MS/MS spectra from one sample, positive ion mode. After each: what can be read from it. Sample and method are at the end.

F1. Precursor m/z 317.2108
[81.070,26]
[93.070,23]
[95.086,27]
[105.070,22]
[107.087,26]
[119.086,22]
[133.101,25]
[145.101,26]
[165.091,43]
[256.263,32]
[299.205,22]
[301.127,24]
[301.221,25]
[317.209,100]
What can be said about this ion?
Small ions: 119.086 C9H11+, 105.070 C8H9+, 95.086 C7H11+, 93.070 C7H9+, 81.070 C6H9+. Elutes at 4.3 min.

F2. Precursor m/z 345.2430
[81.070,67] "C6H9+"
[93.070,43] "C7H9+"
[95.086,75] "C7H11+"
[107.086,50] "C8H11+"
[109.101,52] "C8H13+"
[119.086,37] "C9H11+"
[121.101,51]
[133.101,42]
[165.164,47] "C12H21+"
[189.164,42] "C14H21+"
[263.201,35] "C17H27O2+ loss of C5H6O"
[315.049,100]
[330.073,63]
[345.247,54]
What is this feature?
The ion is C22H33O3+. (p = 1.00). Elutes at 4.3 min.
Ranked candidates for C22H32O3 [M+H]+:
- Metenolone acetate, CC(=O)OC1CCC2C3CCC4CC(=O)C=C(C)C4(C)C3CCC12C: 0.17
- other: 0.83

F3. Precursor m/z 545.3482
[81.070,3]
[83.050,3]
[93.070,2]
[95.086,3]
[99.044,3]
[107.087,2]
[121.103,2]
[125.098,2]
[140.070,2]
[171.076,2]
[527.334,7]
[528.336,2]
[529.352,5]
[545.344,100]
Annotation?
Small ions: 171.076 C7H11N2O3+, 95.086 C7H11+, 93.070 C7H9+, 83.050 C5H7O+, 81.070 C6H9+. Elutes at 4.2 min.

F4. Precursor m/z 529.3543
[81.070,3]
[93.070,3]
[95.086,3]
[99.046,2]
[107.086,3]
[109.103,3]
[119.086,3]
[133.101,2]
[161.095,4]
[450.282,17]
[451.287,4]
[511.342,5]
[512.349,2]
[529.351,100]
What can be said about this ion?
Small ions: 119.086 C9H11+, 107.086 C8H11+, 95.086 C7H11+, 93.070 C7H9+, 81.070 C6H9+. Elutes at 4.3 min.

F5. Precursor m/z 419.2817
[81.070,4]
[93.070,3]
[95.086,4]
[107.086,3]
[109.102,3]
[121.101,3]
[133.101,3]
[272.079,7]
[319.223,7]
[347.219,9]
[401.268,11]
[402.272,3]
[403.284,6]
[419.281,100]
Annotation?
Small ions: 109.102 C8H13+, 107.086 C8H11+, 95.086 C7H11+, 93.070 C7H9+, 81.070 C6H9+. Elutes at 4.1 min.

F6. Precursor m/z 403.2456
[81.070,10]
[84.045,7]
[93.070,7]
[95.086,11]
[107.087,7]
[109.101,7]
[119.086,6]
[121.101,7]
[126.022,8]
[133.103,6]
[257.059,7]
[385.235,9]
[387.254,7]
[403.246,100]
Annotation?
Tentative composition C24H35O5+. Elutes at 4.2 min.

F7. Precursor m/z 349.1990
[81.070,6] "C6H9+"
[93.070,5] "C7H9+"
[95.086,8] "C7H11+"
[107.086,7] "C8H11+"
[109.103,6]
[119.086,5] "C9H11+"
[121.103,6]
[133.101,4]
[135.117,4]
[147.117,4]
[167.107,5] "C10H15O2+"
[287.200,5] "C17H28NaO2+ loss of CH2O3"
[333.208,4]
[349.199,100] "C18H30NaO5+ (precursor)"
What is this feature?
Ion C18H30NaO5+, likely [M+Na]+ of C18H30O5; structure open. This scan alone may not settle the call. (p = 0.76). Elutes at 4.3 min.

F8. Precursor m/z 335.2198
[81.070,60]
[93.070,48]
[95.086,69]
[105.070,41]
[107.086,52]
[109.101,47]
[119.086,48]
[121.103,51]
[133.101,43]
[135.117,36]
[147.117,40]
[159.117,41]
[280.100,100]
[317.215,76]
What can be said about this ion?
Small ions: 119.086 C9H11+, 109.101 C8H13+, 107.086 C8H11+, 105.070 C8H9+, 95.086 C7H11+, 93.070 C7H9+, 81.070 C6H9+. Elutes at 4.2 min.

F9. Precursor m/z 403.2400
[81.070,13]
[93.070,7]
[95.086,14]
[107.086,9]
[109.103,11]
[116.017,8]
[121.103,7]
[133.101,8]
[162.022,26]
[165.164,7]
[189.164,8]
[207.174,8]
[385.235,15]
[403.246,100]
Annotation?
Small ions: 165.164 C12H21+, 107.086 C8H11+, 95.086 C7H11+, 93.070 C7H9+, 81.070 C6H9+. Elutes at 4.3 min.

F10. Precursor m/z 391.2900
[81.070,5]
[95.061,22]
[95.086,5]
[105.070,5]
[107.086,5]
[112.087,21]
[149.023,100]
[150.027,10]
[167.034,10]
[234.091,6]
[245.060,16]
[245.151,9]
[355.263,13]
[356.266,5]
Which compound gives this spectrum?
Small ions: 95.086 C7H11+, 95.061 C5H7N2+. Elutes at 4.3 min.

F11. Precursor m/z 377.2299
[81.070,4] "C6H9+"
[93.071,4]
[95.086,5] "C7H11+"
[107.086,4] "C8H11+"
[109.101,4] "C8H13+"
[119.086,3] "C9H11+"
[121.101,4]
[125.096,3] "C8H13O+"
[133.103,4]
[145.101,3]
[147.117,3]
[359.219,14] "C20H32NaO4+ loss of H2O"
[360.229,4] "C20H33NaO4+•"
[377.229,100] "C20H34NaO5+ (precursor)"
Which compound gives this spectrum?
Ion C20H34NaO5+, likely [M+Na]+ of C20H34O5; structure open. (p = 0.76). Elutes at 4.2 min.

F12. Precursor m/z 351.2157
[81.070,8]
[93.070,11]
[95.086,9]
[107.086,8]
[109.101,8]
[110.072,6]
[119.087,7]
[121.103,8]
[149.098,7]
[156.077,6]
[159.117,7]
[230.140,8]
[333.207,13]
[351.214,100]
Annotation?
Neutral losses: H2O to 333.207. Small ions: 109.101 C8H13+, 107.086 C8H11+, 95.086 C7H11+, 93.070 C7H9+, 81.070 C6H9+. Elutes at 4.3 min.

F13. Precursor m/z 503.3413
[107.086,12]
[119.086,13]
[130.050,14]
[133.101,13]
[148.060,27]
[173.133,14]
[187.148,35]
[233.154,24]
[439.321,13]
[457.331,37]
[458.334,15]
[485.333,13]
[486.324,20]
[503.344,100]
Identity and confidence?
Neutral losses: H2O to 485.333. Small ions: 173.133 C13H17+, 130.050 C5H8NO3+, 119.086 C9H11+, 107.086 C8H11+. Elutes at 4.2 min.

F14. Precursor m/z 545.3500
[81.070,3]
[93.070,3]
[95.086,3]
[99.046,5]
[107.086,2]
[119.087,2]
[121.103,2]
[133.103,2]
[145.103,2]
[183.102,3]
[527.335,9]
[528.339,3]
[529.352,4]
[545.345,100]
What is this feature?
Small ions: 107.086 C8H11+, 95.086 C7H11+, 93.070 C7H9+, 81.070 C6H9+. Elutes at 4.4 min.

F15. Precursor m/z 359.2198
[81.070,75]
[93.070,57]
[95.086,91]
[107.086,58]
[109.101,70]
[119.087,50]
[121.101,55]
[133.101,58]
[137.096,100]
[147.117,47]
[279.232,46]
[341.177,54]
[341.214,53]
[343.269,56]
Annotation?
Small ions: 109.101 C8H13+, 107.086 C8H11+, 95.086 C7H11+, 93.070 C7H9+, 81.070 C6H9+. Elutes at 4.3 min.

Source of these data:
Organism listed for the study: Homo sapiens
MS platform: Q Exactive
Preparation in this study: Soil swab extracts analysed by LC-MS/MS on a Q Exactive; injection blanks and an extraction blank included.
Setting: pine forest
Treatment: corpse decomposition
Material: soil beneath corpse left hip
Time: 10 days since placement
Health: post rupture
Dataset: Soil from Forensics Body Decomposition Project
